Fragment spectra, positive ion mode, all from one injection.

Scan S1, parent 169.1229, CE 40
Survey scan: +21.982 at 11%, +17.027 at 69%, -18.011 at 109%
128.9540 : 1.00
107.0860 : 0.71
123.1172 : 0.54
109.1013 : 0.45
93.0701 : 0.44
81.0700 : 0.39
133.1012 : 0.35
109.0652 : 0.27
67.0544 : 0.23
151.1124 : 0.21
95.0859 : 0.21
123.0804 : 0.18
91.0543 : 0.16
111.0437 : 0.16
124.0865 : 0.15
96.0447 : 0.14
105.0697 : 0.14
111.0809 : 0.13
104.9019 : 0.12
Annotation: Likely formula C10H16O2 ([M+H]+, ion C10H17O2+). Retention 17.5 min.
Peak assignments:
  m/z 67.0544 C5H7+
  m/z 81.0700 C6H9+
  m/z 91.0543 C7H7+
  m/z 93.0701 C7H9+
  m/z 95.0859 C7H11+
  m/z 105.0697 C8H9+
  m/z 107.0860 C8H11+
  m/z 109.0652 C7H9O+
  m/z 109.1013 C8H13+
  m/z 111.0437 C6H7O2+
  m/z 111.0809 C7H11O+
  m/z 123.0804 C8H11O+
  m/z 123.1172 C9H15+
  m/z 133.1012 C10H13+
  m/z 151.1124 C10H15O+

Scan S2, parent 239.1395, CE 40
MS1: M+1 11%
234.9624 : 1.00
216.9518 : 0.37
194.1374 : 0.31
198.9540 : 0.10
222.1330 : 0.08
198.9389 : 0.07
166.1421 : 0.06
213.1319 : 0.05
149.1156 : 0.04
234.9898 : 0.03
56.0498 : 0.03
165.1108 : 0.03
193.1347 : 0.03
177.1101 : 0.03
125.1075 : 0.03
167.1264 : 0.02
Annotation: Tentative composition C12H19N2O3+. This spectrum alone may not be enough to confirm it. Some main peaks are unassigned, so the spectrum may be mixed. Retention 17.4 min.

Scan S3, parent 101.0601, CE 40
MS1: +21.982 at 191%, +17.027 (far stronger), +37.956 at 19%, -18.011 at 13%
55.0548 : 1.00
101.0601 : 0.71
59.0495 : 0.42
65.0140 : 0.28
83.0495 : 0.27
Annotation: Tentatively 5-valerolactone, O=C1CCCCO1 or a related isomer (C5H8O2, [M+H]+). Likely class: Lactones. Retention 17.4 min.
Peak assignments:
  m/z 55.0548 C4H7+
  m/z 59.0495 C3H7O+
  m/z 83.0495 C5H7O+
  m/z 101.0601 precursor
Ranked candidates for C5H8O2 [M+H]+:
  5-valerolactone, O=C1CCCCO1: 48%
  Gamma-Valerolactone, CC1CCC(=O)O1: 12%
  1-(1-hydroxycyclopropyl)ethanone, CC(=O)C1(O)CC1: 5%
  not listed: 35%

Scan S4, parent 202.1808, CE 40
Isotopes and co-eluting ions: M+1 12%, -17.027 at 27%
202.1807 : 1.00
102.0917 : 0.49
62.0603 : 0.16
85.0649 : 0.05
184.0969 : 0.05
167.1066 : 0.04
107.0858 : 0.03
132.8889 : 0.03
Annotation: Tentatively 4-Hydroxy-1-(2-hydroxyethyl)-2,2,6,6-tetramethylpiperidine, CC1(C)CC(O)CC(C)(C)N1CCO or a related isomer (C11H23NO2, [M+H]+). Likely class: Piperidines. Retention 17.4 min.
Peak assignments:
  m/z 62.0603 C2H8NO+
  m/z 85.0649 C5H9O+
  m/z 102.0917 C5H12NO+
  m/z 107.0858 C8H11+
  m/z 202.1807 precursor
Ranked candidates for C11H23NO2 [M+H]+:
  4-Hydroxy-1-(2-hydroxyethyl)-2,2,6,6-tetramethylpiperidine, CC1(C)CC(O)CC(C)(C)N1CCO: 38%
  1-(2-hydroxyethyl)-2,2,5,6-tetramethylpiperidin-4-ol, CC1C(O)CC(C)(C)N(CCO)C1C: 4%
  1-(2-hydroxyethyl)-2,2,5,5-tetramethylpiperidin-4-ol, CC1(C)CN(CCO)C(C)(C)CC1O: 4%
  not listed: 54%

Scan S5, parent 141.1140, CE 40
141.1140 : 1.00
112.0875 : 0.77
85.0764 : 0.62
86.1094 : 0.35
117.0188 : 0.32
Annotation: Tentatively Methenamine, C1N2CN3CN1CN(C2)C3 or a related isomer (C6H12N4, [M+H]+). The spectrum may be mixed. Retention 17.4 min.
Peak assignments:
  m/z 85.0764 C4H9N2+
  m/z 112.0875 C5H10N3+
  m/z 141.1140 precursor
Ranked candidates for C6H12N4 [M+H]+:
  Methenamine, C1N2CN3CN1CN(C2)C3: 48%
  1,3,5,7-tetrazatricyclo[5.1.1.13,5]decane, C1N2CN1CN1CN(C1)C2: 31%
  not listed: 21%

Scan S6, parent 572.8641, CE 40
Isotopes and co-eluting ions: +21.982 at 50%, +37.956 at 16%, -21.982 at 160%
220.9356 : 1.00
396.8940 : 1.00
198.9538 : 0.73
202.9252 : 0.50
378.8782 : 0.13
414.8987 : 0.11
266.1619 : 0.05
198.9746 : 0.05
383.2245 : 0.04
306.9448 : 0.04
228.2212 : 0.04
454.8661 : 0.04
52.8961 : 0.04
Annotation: Likely inorganic or metal-containing ion. Retention 17.4 min.

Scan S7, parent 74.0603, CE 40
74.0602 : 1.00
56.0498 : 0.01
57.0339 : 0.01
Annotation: Likely formula C3H7NO ([M+H]+, ion C3H8NO+). Retention 17.4 min.
Peak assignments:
  m/z 56.0498 C3H6N+
  m/z 57.0339 C3H5O+
  m/z 74.0602 precursor
Ranked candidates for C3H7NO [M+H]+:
  Aminoacetone, CC(=O)CN: 11%
  Propanamide, CCC(N)=O: 9%
  2-aminoprop-2-en-1-ol, C=C(N)CO: 3%
  not listed: 77%

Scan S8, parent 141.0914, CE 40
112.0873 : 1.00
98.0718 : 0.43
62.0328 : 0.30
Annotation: Tentative composition C8H13O2+. The spectrum may be mixed. Retention 17.5 min.

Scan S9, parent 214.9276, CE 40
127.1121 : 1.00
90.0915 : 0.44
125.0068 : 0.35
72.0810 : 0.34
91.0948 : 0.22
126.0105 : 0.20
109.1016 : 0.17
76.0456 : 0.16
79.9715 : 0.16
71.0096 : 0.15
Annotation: Tentative composition CH6KO6P2+. This ion alone may not settle the call. The spectrum may be mixed. Retention 17.4 min.

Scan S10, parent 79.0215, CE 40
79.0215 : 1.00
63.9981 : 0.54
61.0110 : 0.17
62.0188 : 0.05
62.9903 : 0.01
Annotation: Likely Dimethyl sulfoxide, C[S+](C)[O-] or a close isomer (C2H6OS, [M+H]+). Retention 17.4 min.
Peak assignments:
  m/z 61.0110 C2H5S+
  m/z 79.0215 precursor
Ranked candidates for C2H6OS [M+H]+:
  Dimethyl sulfoxide, C[S+](C)[O-]: 45%
  not listed: 55%

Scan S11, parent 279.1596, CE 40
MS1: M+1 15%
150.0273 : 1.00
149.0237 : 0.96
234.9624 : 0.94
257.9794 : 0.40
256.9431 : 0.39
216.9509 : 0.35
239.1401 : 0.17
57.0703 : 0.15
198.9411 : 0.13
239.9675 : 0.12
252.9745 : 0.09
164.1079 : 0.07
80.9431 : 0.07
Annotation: Composition C16H23O4+; not identified further. Some main peaks are unassigned, so the spectrum may be mixed. Retention 17.4 min.

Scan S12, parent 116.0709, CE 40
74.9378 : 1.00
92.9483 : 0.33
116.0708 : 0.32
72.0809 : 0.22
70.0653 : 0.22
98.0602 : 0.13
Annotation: Composition C5H10NO2+; not identified further. The spectrum may be mixed. Retention 17.4 min.

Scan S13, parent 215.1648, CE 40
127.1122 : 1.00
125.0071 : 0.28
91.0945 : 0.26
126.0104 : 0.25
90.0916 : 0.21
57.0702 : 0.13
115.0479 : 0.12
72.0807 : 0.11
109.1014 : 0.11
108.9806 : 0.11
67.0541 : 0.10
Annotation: Likely formula C12H22O3 ([M+H]+, ion C12H23O3+). The spectrum may be mixed. Retention 17.4 min.
Peak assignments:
  m/z 57.0702 C4H9+
  m/z 67.0541 C5H7+
  m/z 109.1014 C8H13+
  m/z 127.1122 C8H15O+

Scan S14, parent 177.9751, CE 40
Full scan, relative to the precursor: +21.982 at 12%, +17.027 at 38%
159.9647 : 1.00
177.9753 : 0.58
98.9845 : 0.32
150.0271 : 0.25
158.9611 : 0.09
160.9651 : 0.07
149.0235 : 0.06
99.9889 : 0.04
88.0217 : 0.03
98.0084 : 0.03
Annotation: Composition CH7O6P2+; not identified further. What was isolated is the M+1 isotope of that ion. Retention 17.5 min.

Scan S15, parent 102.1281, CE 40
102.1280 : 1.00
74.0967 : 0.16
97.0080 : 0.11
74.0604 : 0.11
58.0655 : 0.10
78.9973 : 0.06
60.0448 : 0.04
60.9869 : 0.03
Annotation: Tentative composition C6H16N+. This spectrum alone may not be enough to confirm it. The spectrum may be mixed. Retention 17.5 min.

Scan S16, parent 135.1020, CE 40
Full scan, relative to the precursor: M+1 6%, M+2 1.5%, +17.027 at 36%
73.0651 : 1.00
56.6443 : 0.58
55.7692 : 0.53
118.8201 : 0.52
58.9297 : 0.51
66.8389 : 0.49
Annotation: Composition C6H15O3+; not identified further. A better scan would help confirm this. Some main peaks are unassigned, so the spectrum may be mixed. Retention 17.4 min.

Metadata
Mass spectrometer: Thermo Q Exactive HF-X Orbitrap
Study design: Mice were infected intraperitoneally with Escherichia coli and serum was collected 48 hours later to study changes in microbial metabolites. Infected mice are compared with uninfected controls by non-targeted metabolomics.
Method: positive ion data-dependent MS/MS
Run type: pooled QC
This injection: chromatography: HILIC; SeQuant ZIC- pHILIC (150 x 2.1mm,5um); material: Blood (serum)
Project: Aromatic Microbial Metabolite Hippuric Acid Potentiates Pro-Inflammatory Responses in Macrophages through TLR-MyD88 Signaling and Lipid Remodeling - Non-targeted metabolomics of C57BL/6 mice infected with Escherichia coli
